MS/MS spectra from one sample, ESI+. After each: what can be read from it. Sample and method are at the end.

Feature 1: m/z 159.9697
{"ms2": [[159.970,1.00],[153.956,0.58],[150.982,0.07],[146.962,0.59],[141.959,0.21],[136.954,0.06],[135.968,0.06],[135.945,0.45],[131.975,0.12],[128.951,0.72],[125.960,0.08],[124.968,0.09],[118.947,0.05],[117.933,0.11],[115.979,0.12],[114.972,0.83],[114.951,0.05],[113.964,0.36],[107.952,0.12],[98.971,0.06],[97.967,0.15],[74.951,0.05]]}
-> Reads as inorganic or metal-containing ion. Estimated probability 0.80. It comes off at 893 s.

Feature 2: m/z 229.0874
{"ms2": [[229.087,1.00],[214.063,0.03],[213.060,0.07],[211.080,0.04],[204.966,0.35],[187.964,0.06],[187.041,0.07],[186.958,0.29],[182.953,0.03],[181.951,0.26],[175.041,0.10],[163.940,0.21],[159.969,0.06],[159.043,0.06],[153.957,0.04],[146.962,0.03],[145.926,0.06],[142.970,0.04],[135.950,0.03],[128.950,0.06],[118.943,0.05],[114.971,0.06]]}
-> Likely formula C14H12O3 ([M+H]+, ion C14H13O3+). Much of the strong signal is not assigned to this ion. It comes off at 893 s.

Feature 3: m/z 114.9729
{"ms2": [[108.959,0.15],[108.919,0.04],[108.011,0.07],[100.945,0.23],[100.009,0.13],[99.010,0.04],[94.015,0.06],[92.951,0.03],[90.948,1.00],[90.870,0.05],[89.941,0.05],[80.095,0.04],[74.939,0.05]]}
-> Reads as inorganic or metal-containing ion. Estimated probability 0.80. It comes off at 901 s.

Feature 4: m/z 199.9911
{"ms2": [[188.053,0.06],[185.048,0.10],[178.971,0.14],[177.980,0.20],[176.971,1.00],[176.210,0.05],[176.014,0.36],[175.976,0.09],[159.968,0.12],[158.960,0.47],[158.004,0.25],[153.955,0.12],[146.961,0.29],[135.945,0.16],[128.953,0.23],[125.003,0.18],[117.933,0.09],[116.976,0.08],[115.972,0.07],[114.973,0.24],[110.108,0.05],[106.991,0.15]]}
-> Reads as inorganic or metal-containing ion. Estimated probability 0.80. It comes off at 896 s.

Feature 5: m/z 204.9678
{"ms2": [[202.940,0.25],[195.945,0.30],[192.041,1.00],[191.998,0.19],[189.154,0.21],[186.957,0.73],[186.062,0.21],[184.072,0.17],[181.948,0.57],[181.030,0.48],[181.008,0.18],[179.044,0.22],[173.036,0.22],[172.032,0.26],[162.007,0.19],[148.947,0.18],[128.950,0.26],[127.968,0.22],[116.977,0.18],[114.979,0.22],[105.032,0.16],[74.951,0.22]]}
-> Mass differences fit H2O to 186.957. No confident formula. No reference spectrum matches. It comes off at 892 s.

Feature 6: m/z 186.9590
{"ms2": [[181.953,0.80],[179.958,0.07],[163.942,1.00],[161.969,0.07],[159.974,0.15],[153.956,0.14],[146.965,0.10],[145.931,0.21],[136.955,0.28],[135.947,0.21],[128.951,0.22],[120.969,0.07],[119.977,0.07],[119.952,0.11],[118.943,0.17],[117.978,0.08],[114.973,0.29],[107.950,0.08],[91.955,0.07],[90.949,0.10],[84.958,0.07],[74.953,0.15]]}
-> Reads as inorganic or metal-containing ion. This scan alone may not settle the call. Estimated probability 0.78. It comes off at 901 s.

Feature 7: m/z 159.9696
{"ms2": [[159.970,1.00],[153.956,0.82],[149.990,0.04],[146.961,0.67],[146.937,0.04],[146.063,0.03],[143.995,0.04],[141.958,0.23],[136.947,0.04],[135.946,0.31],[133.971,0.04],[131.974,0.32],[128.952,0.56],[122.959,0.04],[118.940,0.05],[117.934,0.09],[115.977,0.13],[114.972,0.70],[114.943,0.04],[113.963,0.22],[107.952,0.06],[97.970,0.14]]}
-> Reads as inorganic or metal-containing ion. Estimated probability 0.80. It comes off at 892 s.

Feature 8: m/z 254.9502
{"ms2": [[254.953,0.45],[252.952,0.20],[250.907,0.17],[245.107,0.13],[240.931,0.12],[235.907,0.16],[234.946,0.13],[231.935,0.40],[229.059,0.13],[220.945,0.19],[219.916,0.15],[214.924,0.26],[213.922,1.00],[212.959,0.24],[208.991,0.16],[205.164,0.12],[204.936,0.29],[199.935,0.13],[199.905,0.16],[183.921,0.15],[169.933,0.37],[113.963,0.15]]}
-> Tentative composition C7H6Cl3N2O2+. This scan alone may not settle the call. Much of the strong signal is not assigned to this ion. It comes off at 896 s.

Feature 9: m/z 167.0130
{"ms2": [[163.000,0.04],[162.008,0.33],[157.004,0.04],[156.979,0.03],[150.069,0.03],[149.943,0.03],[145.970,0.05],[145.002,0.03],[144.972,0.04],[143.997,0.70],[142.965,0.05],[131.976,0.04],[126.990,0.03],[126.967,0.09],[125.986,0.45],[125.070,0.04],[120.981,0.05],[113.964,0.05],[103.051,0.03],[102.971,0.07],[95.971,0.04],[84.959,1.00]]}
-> Reads as inorganic or metal-containing ion. Estimated probability 0.80. It comes off at 895 s.

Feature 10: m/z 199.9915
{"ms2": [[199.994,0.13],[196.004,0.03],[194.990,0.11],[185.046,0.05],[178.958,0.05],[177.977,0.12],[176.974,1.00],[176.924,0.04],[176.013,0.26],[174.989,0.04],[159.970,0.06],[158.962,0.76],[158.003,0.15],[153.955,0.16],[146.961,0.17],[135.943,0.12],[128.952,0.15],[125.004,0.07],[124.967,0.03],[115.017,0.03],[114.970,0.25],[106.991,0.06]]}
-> Reads as inorganic or metal-containing ion. Estimated probability 0.80. It comes off at 895 s.

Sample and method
Species: Citrus sinensis
MS platform: maXis 4G
Preparation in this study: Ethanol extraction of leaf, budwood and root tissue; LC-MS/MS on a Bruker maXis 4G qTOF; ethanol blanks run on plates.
Setting: orchard grove
Material: Leaf
Strain: Hamlin scion
Disease rating: 1
Extract: ethanol
Genotype: rootstock Swingle
Data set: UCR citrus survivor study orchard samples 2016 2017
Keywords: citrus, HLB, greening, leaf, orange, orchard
